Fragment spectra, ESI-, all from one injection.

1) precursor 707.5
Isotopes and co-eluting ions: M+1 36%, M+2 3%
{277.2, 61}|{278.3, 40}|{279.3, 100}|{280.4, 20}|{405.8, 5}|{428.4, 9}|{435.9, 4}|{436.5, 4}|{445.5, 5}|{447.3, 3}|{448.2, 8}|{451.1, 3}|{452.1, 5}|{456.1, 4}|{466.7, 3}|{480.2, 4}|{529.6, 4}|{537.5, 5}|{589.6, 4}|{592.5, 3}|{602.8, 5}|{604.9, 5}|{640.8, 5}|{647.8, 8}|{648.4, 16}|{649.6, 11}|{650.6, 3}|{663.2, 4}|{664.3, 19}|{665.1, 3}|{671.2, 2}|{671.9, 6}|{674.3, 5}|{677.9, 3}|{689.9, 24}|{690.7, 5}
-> Best ion formula, uncertain: C38H69NaO8P-. Another ion of the same compound would help confirm this. RT 93.8 min. Energy setting: 35.

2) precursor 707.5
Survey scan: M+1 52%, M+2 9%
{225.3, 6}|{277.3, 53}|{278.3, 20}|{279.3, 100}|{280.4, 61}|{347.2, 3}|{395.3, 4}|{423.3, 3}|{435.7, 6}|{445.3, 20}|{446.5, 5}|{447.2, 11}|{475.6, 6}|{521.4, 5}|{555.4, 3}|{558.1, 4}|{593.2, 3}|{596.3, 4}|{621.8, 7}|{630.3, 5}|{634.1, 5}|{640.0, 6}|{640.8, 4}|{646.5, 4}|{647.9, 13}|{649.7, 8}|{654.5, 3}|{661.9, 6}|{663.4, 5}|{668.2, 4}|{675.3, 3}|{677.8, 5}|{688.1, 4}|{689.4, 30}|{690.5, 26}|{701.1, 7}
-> Best ion formula, uncertain: C40H68O8P-. This scan alone may not settle the call. RT 93.3 min. Energy setting: 35.

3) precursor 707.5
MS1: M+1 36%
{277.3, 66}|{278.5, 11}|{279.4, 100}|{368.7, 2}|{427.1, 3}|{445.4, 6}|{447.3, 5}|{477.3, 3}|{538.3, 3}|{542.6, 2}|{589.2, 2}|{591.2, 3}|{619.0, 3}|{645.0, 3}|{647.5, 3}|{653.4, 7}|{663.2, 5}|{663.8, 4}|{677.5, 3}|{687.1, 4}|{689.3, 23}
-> Best ion formula, uncertain: C38H69NaO8P-. Another ion of the same compound would help confirm this. RT 93.7 min. Energy setting: 35.

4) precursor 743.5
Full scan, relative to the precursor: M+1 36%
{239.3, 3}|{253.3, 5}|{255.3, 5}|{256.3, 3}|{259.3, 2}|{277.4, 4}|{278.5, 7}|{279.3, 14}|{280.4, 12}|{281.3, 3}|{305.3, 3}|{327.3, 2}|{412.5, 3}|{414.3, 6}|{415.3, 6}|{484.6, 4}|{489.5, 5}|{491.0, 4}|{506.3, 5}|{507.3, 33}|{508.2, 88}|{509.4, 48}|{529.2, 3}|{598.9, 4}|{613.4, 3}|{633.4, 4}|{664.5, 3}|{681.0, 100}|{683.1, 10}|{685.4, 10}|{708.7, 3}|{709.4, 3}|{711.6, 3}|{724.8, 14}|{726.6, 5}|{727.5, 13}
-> Best ion formula, uncertain: C40H72O10P-. The call may need more than this one scan. RT 93.8 min. Energy setting: 35.

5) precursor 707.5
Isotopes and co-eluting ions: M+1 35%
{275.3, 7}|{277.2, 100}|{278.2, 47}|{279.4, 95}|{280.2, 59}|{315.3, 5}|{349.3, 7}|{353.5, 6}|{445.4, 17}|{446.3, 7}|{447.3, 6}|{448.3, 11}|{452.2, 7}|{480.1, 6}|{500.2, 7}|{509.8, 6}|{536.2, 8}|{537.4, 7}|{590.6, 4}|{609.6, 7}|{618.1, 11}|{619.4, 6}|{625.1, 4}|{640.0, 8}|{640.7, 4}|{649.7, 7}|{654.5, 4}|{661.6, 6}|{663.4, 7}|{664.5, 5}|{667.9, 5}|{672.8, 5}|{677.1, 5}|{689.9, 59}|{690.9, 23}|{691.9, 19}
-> Best ion formula, uncertain: C38H69NaO8P-. Another ion of the same compound would help confirm this. RT 93.8 min. Energy setting: 35.

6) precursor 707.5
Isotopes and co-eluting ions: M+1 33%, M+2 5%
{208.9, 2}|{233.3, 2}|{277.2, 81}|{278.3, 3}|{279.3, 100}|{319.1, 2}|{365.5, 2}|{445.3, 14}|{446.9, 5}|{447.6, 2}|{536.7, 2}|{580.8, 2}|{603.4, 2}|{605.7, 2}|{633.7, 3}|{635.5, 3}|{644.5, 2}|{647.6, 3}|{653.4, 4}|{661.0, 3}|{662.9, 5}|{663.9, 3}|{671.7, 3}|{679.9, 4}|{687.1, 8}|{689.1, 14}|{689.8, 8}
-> Best ion formula, uncertain: C40H68O8P-. The call may need more than this one scan. RT 94.1 min. Energy setting: 35.

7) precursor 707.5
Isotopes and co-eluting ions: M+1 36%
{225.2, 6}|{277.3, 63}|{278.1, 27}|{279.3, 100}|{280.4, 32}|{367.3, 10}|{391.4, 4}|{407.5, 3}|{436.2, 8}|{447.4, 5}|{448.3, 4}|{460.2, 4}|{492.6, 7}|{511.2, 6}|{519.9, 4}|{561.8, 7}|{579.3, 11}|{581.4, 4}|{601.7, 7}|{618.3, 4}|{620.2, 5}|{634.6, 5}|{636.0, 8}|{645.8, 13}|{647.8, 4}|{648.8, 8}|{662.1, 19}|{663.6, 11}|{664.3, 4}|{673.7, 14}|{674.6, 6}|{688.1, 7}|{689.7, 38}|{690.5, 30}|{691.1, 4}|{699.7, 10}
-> Best ion formula, uncertain: C38H69NaO8P-. Another ion of the same compound would help confirm this. RT 93.7 min. Energy setting: 35.

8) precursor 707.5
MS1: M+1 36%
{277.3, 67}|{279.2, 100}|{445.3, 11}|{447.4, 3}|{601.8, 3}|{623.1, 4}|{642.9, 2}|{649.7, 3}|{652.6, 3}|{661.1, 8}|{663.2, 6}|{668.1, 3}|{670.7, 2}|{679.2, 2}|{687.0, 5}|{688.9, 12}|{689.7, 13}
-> Best ion formula, uncertain: C38H69NaO8P-. Another ion of the same compound would help confirm this. RT 93.7 min. Energy setting: 35.

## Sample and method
MS platform: LTQ-FT (Thermo Fisher Scientific)
Run details: blank or medium control
Data set: LC-MS analysis of parsley
Repository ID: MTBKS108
